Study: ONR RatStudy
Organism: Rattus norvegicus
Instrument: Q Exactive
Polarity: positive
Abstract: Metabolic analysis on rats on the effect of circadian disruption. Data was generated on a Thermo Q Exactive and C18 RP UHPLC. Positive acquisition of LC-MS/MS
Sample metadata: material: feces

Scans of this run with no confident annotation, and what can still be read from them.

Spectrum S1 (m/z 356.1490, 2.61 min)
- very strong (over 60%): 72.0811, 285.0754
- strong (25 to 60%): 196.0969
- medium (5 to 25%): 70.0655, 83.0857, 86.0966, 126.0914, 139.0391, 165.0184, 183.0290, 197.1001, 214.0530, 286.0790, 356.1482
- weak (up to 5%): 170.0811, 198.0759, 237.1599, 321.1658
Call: Ion C20H22NO5+, likely [M+H]+ of C20H21NO5; structure open.
Fragment ions: 70.0655 C4H8N+; 72.0811 C4H10N+; 83.0857 C6H11+; 86.0966 C5H12N+; 126.0914 C7H12NO+; 139.0391 C7H7O3+; 165.0184 C8H5O4+; 170.0811 C8H12NO3+; 183.0290 C8H7O5+; 196.0969 C10H14NO3+; 198.0759 C9H12NO4+; 285.0754 C16H13O5+ (C4H9N lost); 356.1482 C20H22NO5+ precursor

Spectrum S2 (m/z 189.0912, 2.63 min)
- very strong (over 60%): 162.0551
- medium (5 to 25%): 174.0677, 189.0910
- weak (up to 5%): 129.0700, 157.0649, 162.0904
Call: Composition C12H13O2+; not identified further. Much of the strong signal is not assigned to this ion.

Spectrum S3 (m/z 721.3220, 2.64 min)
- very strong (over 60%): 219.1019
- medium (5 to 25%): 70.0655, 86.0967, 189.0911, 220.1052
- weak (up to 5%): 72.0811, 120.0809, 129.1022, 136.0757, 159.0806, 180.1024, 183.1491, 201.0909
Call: By mass alone: 86.0967 C5H12N+, 70.0655 C4H8N+. No confident formula. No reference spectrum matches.

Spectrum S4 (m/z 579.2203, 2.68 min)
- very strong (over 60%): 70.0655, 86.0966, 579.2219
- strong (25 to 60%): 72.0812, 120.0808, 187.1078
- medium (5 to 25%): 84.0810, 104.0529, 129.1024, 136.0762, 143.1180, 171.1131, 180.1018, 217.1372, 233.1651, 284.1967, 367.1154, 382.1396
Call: By mass alone: 136.0762 C8H10NO+, 120.0808 C8H10N+, 86.0966 C5H12N+, 84.0810 C5H10N+, 72.0812 C4H10N+, 70.0655 C4H8N+. Possible markers: 120.0808 (phenylalanine immonium), 86.0966 (leucine or isoleucine immonium), 70.0655 (proline immonium). No confident formula. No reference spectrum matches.

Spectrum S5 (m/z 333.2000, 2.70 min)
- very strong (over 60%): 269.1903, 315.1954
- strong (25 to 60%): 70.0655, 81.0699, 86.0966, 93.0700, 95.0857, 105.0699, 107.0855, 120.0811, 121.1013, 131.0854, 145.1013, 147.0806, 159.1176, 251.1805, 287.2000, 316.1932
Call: By mass alone: 159.1176 C12H15+, 145.1013 C11H13+, 131.0854 C10H11+, 121.1013 C9H13+, 120.0811 C8H10N+, 107.0855 C8H11+, 105.0699 C8H9+, 95.0857 C7H11+, 93.0700 C7H9+, 86.0966 C5H12N+, 81.0699 C6H9+, 70.0655 C4H8N+. Possible markers: 120.0811 (phenylalanine immonium), 86.0966 (leucine or isoleucine immonium), 70.0655 (proline immonium). No confident formula. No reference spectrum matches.

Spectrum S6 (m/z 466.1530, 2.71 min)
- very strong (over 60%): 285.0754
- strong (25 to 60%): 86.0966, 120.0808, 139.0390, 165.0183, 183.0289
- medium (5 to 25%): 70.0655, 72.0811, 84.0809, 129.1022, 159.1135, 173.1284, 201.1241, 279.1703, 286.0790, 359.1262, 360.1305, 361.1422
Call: By mass alone: 120.0808 C8H10N+, 86.0966 C5H12N+, 84.0809 C5H10N+, 72.0811 C4H10N+, 70.0655 C4H8N+. Possible markers: 120.0808 (phenylalanine immonium), 86.0966 (leucine or isoleucine immonium), 70.0655 (proline immonium). No confident formula. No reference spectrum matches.

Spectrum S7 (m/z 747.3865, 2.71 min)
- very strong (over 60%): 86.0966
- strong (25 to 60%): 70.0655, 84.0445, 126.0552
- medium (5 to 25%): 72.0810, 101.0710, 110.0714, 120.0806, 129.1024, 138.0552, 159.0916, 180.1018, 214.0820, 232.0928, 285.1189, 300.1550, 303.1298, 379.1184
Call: By mass alone: 159.0916 C10H11N2+, 138.0552 C7H8NO2+, 126.0552 C6H8NO2+, 120.0806 C8H10N+, 101.0710 C4H9N2O+, 86.0966 C5H12N+, 84.0445 C4H6NO+, 72.0810 C4H10N+, 70.0655 C4H8N+. Possible markers: 120.0806 (phenylalanine immonium), 86.0966 (leucine or isoleucine immonium), 84.0445 (glutamate or glutamine fragment). No confident formula. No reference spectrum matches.

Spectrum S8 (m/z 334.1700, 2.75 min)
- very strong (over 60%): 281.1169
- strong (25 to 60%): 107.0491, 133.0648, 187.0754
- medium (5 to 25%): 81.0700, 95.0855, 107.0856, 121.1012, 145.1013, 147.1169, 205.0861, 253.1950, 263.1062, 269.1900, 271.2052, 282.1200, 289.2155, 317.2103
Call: Best ion formula, uncertain: C15H28NO5S+. The call may need more than this one scan.
Fragment ions: 81.0700 C6H9+; 95.0855 C7H11+; 107.0491 C7H7O+; 107.0856 C8H11+; 121.1012 C9H13+; 133.0648 C9H9O+; 145.1013 C11H13+; 147.1169 C11H15+; 187.0754 C12H11O2+; 205.0861 C12H13O3+

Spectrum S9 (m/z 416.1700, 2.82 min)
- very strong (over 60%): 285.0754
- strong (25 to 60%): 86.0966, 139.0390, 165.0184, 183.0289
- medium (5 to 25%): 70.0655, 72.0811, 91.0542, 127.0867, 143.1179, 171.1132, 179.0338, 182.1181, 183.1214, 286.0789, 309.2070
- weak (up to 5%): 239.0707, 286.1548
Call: Best ion formula, uncertain: C22H26NO7+.
Fragment ions: 70.0655 C4H8N+; 72.0811 C4H10N+; 86.0966 C5H12N+; 91.0542 C7H7+; 139.0390 C7H7O3+; 165.0184 C8H5O4+; 179.0338 C9H7O4+; 182.1181 C10H16NO2+; 183.0289 C8H7O5+; 239.0707 C15H11O3+; 285.0754 C16H13O5+

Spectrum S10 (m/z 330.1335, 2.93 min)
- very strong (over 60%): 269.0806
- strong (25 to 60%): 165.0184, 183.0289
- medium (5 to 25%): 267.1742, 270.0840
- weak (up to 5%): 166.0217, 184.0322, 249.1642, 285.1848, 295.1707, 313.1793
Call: Best ion formula, uncertain: C18H20NO5+.
Fragment ions: 165.0184 C8H5O4+; 183.0289 C8H7O5+; 269.0806 C16H13O4+ (C2H7NO lost)

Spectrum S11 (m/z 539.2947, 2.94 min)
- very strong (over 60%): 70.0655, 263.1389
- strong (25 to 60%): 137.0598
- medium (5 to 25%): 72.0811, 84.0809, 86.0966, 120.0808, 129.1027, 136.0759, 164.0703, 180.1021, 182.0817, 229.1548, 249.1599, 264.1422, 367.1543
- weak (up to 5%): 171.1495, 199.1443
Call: By mass alone: 129.1027 C6H13N2O+, 120.0808 C8H10N+, 86.0966 C5H12N+, 84.0809 C5H10N+, 72.0811 C4H10N+, 70.0655 C4H8N+. Possible markers: 86.0966 (leucine or isoleucine immonium), 70.0655 (proline immonium). No confident formula. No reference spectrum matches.

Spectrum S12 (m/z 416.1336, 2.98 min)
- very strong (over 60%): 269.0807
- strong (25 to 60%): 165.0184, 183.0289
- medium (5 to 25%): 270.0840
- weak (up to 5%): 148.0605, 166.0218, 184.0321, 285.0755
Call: Best ion formula, uncertain: C21H22NO8+.
Fragment ions: 165.0184 C8H5O4+; 183.0289 C8H7O5+; 269.0807 C16H13O4+; 285.0755 C16H13O5+

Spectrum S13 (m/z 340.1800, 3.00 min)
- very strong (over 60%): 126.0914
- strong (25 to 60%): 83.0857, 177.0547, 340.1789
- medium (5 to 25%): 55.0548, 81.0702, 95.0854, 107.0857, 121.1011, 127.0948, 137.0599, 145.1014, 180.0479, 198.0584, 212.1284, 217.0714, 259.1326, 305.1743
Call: By mass alone: 145.1014 C11H13+, 121.1011 C9H13+, 107.0857 C8H11+, 95.0854 C7H11+, 83.0857 C6H11+, 81.0702 C6H9+, 55.0548 C4H7+. No confident formula. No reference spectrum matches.

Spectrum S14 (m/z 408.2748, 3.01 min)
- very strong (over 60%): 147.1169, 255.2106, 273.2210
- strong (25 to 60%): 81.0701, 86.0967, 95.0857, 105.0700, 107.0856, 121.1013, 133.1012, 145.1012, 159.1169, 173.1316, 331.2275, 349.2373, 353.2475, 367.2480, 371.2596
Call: Best ion formula, uncertain: C23H38NO5+.
Fragment ions: 81.0701 C6H9+; 95.0857 C7H11+; 105.0700 C8H9+; 107.0856 C8H11+; 121.1013 C9H13+; 133.1012 C10H13+; 145.1012 C11H13+; 147.1169 C11H15+; 159.1169 C12H15+; 173.1316 C13H17+; 255.2106 C19H27+; 273.2210 C19H29O+; 331.2275 C21H31O3+ (C2H7NO2 lost); 349.2373 C21H33O4+ (C2H5NO lost); 367.2480 C21H35O5+ (C2H3N lost)

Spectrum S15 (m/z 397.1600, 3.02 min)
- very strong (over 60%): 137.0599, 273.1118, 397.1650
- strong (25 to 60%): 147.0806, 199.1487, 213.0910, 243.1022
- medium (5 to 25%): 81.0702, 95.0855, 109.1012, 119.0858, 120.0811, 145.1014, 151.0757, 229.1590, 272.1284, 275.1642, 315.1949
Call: By mass alone: 145.1014 C11H13+, 120.0811 C8H10N+, 119.0858 C9H11+, 109.1012 C8H13+, 95.0855 C7H11+, 81.0702 C6H9+. Possible markers: 120.0811 (phenylalanine immonium). Tentative formulas, best first: C18H25N2O8+, score 0.34. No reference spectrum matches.

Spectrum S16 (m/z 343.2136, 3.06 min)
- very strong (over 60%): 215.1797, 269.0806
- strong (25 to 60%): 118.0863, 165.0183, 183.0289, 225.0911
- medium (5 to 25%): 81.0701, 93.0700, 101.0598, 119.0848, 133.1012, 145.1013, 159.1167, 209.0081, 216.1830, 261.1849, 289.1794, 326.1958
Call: Best ion formula, uncertain: C18H31O6+. A better scan would help confirm this.
Fragment ions: 81.0701 C6H9+; 93.0700 C7H9+; 101.0598 C5H9O2+; 119.0848 C9H11+; 133.1012 C10H13+; 145.1013 C11H13+; 159.1167 C12H15+; 165.0183 C8H5O4+; 183.0289 C8H7O5+; 215.1797 C16H23+; 261.1849 C17H25O2+ (CH6O4 lost); 289.1794 C18H25O3+ (3 H2O lost)

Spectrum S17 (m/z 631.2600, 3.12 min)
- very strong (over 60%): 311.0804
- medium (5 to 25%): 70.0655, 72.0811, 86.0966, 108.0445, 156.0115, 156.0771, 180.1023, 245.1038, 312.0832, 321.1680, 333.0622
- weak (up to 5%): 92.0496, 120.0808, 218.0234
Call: By mass alone: 86.0966 C5H12N+, 72.0811 C4H10N+, 70.0655 C4H8N+. No confident formula. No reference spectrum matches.

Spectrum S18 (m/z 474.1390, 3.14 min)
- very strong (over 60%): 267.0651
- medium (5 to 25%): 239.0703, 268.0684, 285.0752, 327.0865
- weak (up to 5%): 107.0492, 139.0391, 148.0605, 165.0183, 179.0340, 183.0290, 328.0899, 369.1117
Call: Best ion formula, uncertain: C23H24NO10+.
Fragment ions: 148.0605 C5H10NO4+; 165.0183 C8H5O4+; 239.0703 C15H11O3+; 267.0651 C16H11O4+; 285.0752 C16H13O5+; 327.0865 C18H15O6+

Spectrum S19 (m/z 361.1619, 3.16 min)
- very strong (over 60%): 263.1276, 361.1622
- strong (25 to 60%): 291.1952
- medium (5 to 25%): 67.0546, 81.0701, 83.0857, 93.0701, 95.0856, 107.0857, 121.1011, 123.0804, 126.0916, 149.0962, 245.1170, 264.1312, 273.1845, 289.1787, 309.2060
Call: Best ion formula, uncertain: C18H26NaO6+.
Fragment ions: 67.0546 C5H7+; 81.0701 C6H9+; 83.0857 C6H11+; 93.0701 C7H9+; 95.0856 C7H11+; 107.0857 C8H11+; 121.1011 C9H13+; 123.0804 C8H11O+; 149.0962 C10H13O+; 245.1170 C15H17O3+; 263.1276 C15H19O4+ (C3H7NaO2 lost); 361.1622 C18H26NaO6+ precursor

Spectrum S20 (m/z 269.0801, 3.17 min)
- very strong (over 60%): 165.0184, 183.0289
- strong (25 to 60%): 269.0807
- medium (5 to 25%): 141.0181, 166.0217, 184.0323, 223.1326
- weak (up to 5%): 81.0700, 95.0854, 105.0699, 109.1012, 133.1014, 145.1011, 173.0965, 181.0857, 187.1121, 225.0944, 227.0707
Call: Best ion formula, uncertain: C16H13O4+.

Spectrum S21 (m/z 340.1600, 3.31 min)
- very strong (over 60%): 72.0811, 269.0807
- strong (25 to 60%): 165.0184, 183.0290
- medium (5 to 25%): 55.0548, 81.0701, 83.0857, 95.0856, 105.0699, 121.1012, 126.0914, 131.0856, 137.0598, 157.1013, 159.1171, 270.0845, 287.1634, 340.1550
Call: By mass alone: 131.0856 C10H11+, 121.1012 C9H13+, 105.0699 C8H9+, 95.0856 C7H11+, 83.0857 C6H11+, 81.0701 C6H9+, 72.0811 C4H10N+, 55.0548 C4H7+. No confident formula. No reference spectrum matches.

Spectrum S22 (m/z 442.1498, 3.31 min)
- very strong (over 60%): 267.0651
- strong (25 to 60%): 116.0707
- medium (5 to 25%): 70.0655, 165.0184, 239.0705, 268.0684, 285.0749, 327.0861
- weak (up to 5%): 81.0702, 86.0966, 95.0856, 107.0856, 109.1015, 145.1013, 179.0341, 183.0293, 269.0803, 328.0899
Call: Ion C23H24NO8+, likely [M+H]+ of C23H23NO8; structure open.
Fragment ions: 70.0655 C4H8N+; 116.0707 C5H10NO2+; 165.0184 C8H5O4+; 179.0341 C9H7O4+; 183.0293 C8H7O5+; 239.0705 C15H11O3+; 267.0651 C16H11O4+; 269.0803 C16H13O4+; 285.0749 C16H13O5+; 327.0861 C18H15O6+
Candidates for C23H23NO8 [M+H]+, with the chance of each: 0.12 CC(=O)OC1C(=O)c2c(cc(O)c(CN3CCCC3C(=O)O)c2O)OC1c1ccccc1 (in silico); 0.88 something else

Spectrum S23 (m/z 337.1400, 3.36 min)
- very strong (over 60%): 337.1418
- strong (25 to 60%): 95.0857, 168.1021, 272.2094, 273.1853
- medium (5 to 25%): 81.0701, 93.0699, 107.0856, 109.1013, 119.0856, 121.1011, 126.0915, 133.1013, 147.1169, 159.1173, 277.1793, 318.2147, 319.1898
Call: Composition C19H22NaO4+; not identified further. Likely class: Diarylheptanoids. Another ion of the same compound would help confirm this.
Fragment ions: 81.0701 C6H9+; 93.0699 C7H9+; 95.0857 C7H11+; 107.0856 C8H11+; 109.1013 C8H13+; 119.0856 C9H11+; 121.1011 C9H13+; 133.1013 C10H13+; 147.1169 C11H15+; 159.1173 C12H15+; 337.1418 C19H22NaO4+ precursor

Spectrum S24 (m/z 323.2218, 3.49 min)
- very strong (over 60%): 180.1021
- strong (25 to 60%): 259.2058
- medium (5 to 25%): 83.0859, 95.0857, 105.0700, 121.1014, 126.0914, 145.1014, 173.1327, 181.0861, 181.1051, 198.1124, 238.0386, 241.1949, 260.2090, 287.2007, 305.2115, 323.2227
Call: Composition C19H31O4+; not identified further. A better scan would help confirm this. Much of the strong signal is not assigned to this ion.

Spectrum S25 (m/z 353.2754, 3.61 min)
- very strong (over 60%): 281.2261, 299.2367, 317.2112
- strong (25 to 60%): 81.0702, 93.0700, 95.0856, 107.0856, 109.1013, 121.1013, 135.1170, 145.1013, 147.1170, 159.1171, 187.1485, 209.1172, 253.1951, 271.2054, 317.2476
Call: By mass alone: 147.1170 C11H15+, 145.1013 C11H13+, 135.1170 C10H15+, 121.1013 C9H13+, 109.1013 C8H13+, 107.0856 C8H11+, 95.0856 C7H11+, 93.0700 C7H9+, 81.0702 C6H9+. No confident formula. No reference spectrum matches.
